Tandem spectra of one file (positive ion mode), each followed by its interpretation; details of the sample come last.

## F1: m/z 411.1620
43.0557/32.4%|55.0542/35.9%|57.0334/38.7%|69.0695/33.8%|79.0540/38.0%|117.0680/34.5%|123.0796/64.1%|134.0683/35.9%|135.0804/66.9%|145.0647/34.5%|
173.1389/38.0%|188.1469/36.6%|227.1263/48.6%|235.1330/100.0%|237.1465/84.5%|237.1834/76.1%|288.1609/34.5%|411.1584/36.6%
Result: Ion formula probably C18H28NaO9+. This ion alone may not settle the call. (p = 0.69). It comes off at 9.5 min. Collision energy 20.
Peak formulas, by exact mass: 411.1584 C18H28NaO9+ (precursor); 237.1834 C15H25O2+; 227.1263 C12H19O4+; 145.0647 C10H9O+; 135.0804 C9H11O+; 123.0796 C8H11O+; 79.0540 C6H7+; 69.0695 C5H9+; 57.0334 C3H5O+; 55.0542 C4H7+

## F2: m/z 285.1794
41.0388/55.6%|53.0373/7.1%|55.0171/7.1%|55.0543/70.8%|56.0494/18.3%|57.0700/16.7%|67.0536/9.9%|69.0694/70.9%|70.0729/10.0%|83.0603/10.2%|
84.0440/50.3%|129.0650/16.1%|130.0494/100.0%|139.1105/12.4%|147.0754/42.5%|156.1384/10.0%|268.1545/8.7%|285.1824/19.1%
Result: C14H25N2O4+; most likely C14H24N2O4 as [M+H]+. No structure assigned. (p = 0.76). It comes off at 9.5 min. Collision energy 20.
Peak formulas, by exact mass: 285.1824 C14H25N2O4+ (precursor); 156.1384 C9H18NO+; 147.0754 C5H11N2O3+; 139.1105 C9H15O+; 130.0494 C5H8NO3+; 129.0650 C5H9N2O2+; 84.0440 C4H6NO+; 83.0603 C4H7N2+; 69.0694 C5H9+; 67.0536 C5H7+; 57.0700 C4H9+; 56.0494 C3H6N+; 55.0543 C4H7+; 55.0171 C3H3O+; 41.0388 C3H5+

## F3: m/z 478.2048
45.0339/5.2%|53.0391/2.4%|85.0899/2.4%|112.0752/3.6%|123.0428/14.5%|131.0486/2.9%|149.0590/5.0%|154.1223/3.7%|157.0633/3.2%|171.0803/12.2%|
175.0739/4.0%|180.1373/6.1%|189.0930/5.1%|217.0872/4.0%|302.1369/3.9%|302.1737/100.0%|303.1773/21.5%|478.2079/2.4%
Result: C24H32NO9+; most likely C24H31NO9 as [M+H]+. No structure assigned. (p = 0.86). It comes off at 9.5 min. Collision energy 20.
Peak formulas, by exact mass: 478.2079 C24H32NO9+ (precursor); 302.1737 C18H24NO3+; 180.1373 C11H18NO+; 171.0803 C12H11O+; 149.0590 C9H9O2+; 123.0428 C7H7O2+; 45.0339 C2H5O+

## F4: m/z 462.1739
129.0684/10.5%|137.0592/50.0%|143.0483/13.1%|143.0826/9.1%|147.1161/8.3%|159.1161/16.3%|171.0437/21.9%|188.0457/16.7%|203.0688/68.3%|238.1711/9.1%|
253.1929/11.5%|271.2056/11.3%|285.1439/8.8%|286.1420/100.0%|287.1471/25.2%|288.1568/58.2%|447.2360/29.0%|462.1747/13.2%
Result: Precursor loses C6H8O6 to 286.1420. Low-mass fragments fit 159.1161 C12H15+, 147.1161 C11H15+. It comes off at 9.5 min. Collision energy 20.

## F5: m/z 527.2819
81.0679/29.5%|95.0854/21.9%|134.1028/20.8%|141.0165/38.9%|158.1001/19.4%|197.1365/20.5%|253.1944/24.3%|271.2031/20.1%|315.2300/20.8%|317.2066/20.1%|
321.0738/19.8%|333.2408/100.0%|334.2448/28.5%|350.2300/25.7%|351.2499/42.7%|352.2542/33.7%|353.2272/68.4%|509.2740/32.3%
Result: Precursor loses C6H8O6 to 351.2499. Low-mass fragments fit 95.0854 C7H11+. It comes off at 9.5 min. Collision energy 20.

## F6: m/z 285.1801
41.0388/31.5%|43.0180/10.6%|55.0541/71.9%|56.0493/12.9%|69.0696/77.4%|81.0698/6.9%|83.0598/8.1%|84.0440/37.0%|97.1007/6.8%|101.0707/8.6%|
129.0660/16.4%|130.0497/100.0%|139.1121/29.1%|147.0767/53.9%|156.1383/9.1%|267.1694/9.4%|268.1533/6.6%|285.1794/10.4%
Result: C14H25N2O4+; most likely C14H24N2O4 as [M+H]+. No structure assigned. (p = 0.77). It comes off at 9.5 min. Collision energy 20.
Peak formulas, by exact mass: 285.1794 C14H25N2O4+ (precursor); 268.1533 C14H22NO4+ (NH3 lost); 267.1694 C14H23N2O3+ (H2O lost); 156.1383 C9H18NO+; 147.0767 C5H11N2O3+; 139.1121 C9H15O+; 130.0497 C5H8NO3+; 129.0660 C5H9N2O2+; 101.0707 C4H9N2O+; 97.1007 C7H13+; 84.0440 C4H6NO+; 83.0598 C4H7N2+; 81.0698 C6H9+; 69.0696 C5H9+; 56.0493 C3H6N+; 55.0541 C4H7+; 43.0180 C2H3O+; 41.0388 C3H5+

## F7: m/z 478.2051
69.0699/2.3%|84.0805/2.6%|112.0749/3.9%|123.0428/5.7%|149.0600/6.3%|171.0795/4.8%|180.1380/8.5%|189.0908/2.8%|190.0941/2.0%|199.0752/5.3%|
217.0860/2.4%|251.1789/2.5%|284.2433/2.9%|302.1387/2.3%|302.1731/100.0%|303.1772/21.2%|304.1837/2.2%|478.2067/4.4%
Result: C24H32NO9+; most likely C24H31NO9 as [M+H]+. No structure assigned. (p = 0.87). It comes off at 9.5 min. Collision energy 20.
Peak formulas, by exact mass: 478.2067 C24H32NO9+ (precursor); 302.1731 C18H24NO3+; 199.0752 C13H11O2+; 180.1380 C11H18NO+; 171.0795 C12H11O+; 149.0600 C9H9O2+; 123.0428 C7H7O2+

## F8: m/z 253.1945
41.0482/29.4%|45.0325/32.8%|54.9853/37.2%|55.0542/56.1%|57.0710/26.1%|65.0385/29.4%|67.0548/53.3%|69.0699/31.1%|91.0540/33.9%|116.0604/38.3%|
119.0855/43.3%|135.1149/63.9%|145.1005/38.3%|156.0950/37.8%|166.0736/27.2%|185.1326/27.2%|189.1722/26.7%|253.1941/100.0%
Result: Ion formula probably C19H25+. May be an in-source fragment. Much of the strong signal is not assigned to this ion. It comes off at 9.5 min. Collision energy 20.

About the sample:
Sample origin: Homo sapiens
Instrument: Bruker TIMS tof MS
Sample metadata: extract: FASP residue (concentrate); material: urine; chromatography: Reversed phase; Bruker Intensity Solo 1.8 C18-2 (2.1 × 100 mm 1.8 μm 90 Å)
Study: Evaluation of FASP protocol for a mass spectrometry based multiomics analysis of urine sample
